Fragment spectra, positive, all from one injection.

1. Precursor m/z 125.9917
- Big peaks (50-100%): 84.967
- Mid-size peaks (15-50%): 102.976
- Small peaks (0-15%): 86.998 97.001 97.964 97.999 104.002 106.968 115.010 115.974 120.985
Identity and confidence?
Reads as inorganic or metal-containing ion. It comes off at 0.2 min.

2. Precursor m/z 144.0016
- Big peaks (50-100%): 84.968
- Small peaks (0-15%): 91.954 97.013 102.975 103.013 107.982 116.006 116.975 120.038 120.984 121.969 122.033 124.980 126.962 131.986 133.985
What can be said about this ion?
Reads as inorganic or metal-containing ion. This scan alone may not settle the call. It comes off at 0.2 min.

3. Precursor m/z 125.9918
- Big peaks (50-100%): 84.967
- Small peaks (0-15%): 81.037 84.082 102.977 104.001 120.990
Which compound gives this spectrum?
Reads as inorganic or metal-containing ion. It comes off at 0.2 min.

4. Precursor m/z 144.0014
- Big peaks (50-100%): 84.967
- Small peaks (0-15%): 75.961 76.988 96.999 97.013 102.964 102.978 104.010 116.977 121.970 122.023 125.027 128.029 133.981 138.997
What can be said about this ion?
Reads as inorganic or metal-containing ion. It comes off at 0.3 min.

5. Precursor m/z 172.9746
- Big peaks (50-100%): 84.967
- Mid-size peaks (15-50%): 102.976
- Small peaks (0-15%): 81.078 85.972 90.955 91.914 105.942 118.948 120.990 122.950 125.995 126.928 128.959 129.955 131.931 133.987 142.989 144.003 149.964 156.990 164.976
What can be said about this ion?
Reads as inorganic or metal-containing ion. It comes off at 0.3 min.

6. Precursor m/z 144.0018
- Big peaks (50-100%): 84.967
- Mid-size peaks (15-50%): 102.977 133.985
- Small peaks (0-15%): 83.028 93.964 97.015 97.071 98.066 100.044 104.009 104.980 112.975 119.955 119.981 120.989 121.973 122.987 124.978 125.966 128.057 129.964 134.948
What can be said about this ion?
Reads as inorganic or metal-containing ion. It comes off at 0.3 min.

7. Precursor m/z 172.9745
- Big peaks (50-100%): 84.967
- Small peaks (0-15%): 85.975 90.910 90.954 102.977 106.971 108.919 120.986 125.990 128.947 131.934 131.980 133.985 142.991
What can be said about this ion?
Reads as inorganic or metal-containing ion. It comes off at 0.3 min.

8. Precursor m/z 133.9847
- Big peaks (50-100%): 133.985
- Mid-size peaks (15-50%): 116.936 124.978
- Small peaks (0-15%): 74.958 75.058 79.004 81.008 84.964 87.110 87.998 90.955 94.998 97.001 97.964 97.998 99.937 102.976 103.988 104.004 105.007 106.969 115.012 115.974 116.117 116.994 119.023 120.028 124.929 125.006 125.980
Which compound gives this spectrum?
Neutral losses: H2O to 115.974, 2 H2O to 97.964. It comes off at 0.4 min.

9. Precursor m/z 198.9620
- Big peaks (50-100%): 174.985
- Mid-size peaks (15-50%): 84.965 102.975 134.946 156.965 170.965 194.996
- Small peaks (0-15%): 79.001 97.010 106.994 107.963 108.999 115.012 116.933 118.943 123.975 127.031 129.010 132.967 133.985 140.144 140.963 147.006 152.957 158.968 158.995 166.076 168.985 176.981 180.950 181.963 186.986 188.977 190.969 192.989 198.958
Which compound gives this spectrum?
Neutral losses: CH2O2 + H2O to 134.946. It comes off at 0.4 min.

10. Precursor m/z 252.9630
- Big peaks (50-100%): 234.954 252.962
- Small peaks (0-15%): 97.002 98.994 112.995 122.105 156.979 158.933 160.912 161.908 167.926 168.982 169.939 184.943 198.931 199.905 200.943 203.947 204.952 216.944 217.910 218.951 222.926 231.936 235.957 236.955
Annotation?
Reads as inorganic or metal-containing ion. It comes off at 0.4 min.

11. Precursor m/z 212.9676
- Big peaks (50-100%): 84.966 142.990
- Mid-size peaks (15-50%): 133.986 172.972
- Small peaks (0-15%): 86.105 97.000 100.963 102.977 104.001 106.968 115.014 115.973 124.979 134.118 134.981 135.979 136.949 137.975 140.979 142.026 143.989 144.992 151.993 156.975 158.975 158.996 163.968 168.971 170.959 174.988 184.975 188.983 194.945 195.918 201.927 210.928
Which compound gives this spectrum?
Reads as inorganic or metal-containing ion. It comes off at 0.4 min.

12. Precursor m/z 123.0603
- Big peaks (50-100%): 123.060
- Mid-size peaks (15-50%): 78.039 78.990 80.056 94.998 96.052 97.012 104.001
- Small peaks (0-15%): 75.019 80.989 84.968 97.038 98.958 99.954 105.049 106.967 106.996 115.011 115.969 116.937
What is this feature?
Neutral losses: HNCO to 80.056, CH3NO to 78.039. It comes off at 0.4 min.

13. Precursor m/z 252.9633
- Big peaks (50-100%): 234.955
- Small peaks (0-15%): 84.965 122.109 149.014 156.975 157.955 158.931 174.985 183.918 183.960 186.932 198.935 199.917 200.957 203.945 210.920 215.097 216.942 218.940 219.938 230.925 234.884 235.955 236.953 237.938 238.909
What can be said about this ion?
Reads as inorganic or metal-containing ion. It comes off at 0.4 min.

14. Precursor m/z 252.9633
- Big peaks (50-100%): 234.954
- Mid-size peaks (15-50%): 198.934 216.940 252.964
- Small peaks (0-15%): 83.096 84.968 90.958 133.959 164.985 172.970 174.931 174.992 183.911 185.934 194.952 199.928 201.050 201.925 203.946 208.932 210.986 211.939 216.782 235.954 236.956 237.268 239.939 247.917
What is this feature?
Reads as inorganic or metal-containing ion. It comes off at 0.5 min.

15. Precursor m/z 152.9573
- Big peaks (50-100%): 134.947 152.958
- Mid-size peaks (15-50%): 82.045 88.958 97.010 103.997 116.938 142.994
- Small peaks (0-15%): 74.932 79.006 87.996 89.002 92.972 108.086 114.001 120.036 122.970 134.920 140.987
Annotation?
Neutral losses: H2O to 134.947, 2 H2O to 116.938. It comes off at 0.5 min.

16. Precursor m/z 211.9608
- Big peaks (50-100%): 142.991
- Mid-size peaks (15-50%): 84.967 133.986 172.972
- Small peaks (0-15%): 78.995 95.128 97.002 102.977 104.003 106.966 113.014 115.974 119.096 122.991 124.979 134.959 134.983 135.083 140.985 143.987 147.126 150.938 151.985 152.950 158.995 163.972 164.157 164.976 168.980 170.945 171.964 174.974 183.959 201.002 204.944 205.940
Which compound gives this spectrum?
Reads as inorganic or metal-containing ion. It comes off at 0.5 min.

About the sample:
Acquired on: impact
Study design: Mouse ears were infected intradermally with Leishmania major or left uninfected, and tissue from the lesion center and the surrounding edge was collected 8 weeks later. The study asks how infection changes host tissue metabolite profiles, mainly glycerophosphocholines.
Method: organic extract, LC-MS positive
Run type: blank
Study: Leishmania major ear infection Apr 2017
Repository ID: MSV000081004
